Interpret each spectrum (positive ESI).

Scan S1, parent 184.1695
[85.066, 0.115]
[95.086, 0.088] = C7H11+ loss of C4H11NO
[97.065, 0.082] = C6H9O+ loss of C5H13N
[107.087, 0.083]
[109.066, 0.145]
[111.082, 0.093]
[121.066, 0.079]
[123.081, 0.075]
[125.060, 0.176]
[128.107, 1.000] = C7H14NO+ loss of C4H8
[129.110, 0.078]
[153.055, 0.107]
[167.109, 0.101]
[184.172, 0.071]
Call: Ion C11H22NO+, likely [M+H]+ of C11H21NO; structure open. This scan alone may not settle the call. RT 1.2 min.

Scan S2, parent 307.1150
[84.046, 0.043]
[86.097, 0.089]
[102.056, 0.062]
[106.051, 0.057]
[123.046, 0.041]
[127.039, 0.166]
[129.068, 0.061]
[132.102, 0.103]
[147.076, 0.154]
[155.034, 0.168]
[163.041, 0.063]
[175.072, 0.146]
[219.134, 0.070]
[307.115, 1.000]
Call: Low-mass fragments fit 147.076 C5H11N2O3+, 132.102 C6H14NO2+, 127.039 C6H7O3+, 86.097 C5H12N+. RT 0.8 min.

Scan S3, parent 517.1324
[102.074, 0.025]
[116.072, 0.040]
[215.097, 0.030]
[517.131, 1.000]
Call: Tentative composition C20H30KO13+. Another ion of the same compound would help confirm this. RT 0.7 min.

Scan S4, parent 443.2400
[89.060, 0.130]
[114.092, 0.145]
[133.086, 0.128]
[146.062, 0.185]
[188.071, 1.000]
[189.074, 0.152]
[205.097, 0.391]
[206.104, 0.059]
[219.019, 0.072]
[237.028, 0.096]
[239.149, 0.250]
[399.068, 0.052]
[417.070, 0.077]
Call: Low-mass fragments fit 133.086 C6H13O3+, 114.092 C6H12NO+, 89.060 C4H9O2+. RT 1.1 min.

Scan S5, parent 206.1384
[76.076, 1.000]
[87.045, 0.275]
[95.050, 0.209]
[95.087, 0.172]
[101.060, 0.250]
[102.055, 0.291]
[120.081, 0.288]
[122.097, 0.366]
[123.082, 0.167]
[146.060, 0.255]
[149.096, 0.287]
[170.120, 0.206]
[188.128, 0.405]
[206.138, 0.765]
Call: Tentatively Dexpanthenol, CC(C)(CO)C(O)C(=O)NCCCO (C9H19NO4, [M+H]+). RT 0.8 min.

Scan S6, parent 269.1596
[87.045, 0.199] = C4H7O2+
[89.060, 0.958] = C4H9O2+
[101.060, 1.000] = C5H9O2+
[107.071, 0.164] = C4H11O3+
[110.073, 0.082]
[133.086, 0.169] = C6H13O3+
[145.086, 0.391] = C7H13O3+
[151.098, 0.158]
[163.097, 0.167] = C7H15O4+
[167.070, 0.085] = C9H11O3+
[175.096, 0.337] = C8H15O4+ loss of C3H10O3
[201.983, 0.079]
[207.123, 0.086] = C9H19O5+ loss of C2H6O2
[269.160, 0.296] = C11H25O7+ (precursor)
Call: Ion C11H25O7+, likely [M+H]+ of C11H24O7; structure open. RT 0.7 min.
Candidates for C11H24O7 [M+H]+, with the chance of each: OCCOCCOCCOCC(O)COCCO (in silico): 0.09; 1,3-bis[2-(2-hydroxyethoxy)ethoxy]propan-2-ol, OCCOCCOCC(O)COCCOCCO: 0.07; not listed: 0.84

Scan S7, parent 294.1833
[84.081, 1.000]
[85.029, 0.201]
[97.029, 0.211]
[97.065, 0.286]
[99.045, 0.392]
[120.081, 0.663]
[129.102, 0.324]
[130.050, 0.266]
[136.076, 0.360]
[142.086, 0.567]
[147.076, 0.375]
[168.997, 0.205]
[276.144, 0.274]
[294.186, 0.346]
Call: Low-mass fragments fit 147.076 C5H11N2O3+, 142.086 C7H12NO2+, 136.076 C8H10NO+, 130.050 C5H8NO3+, 129.102 C6H13N2O+, 120.081 C8H10N+, 99.045 C5H7O2+, 97.065 C6H9O+, 97.029 C5H5O2+, 85.029 C4H5O2+, 84.081 C5H10N+. RT 0.5 min.

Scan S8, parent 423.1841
[261.131, 1.000] = C10H22NaO6+
[262.138, 0.087]
[423.183, 0.887] = C16H32NaO11+ (precursor)
Call: Ion C16H32NaO11+, likely [M+Na]+ of C16H32O11; structure open. This scan alone may not settle the call. RT 0.9 min.

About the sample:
Listed for the study as a whole: Homo sapiens, environmental samples
MS platform: Orbitrap (Q-Exactive)
Preparation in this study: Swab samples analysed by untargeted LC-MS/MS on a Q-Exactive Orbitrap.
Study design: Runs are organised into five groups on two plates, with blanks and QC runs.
Material: swab
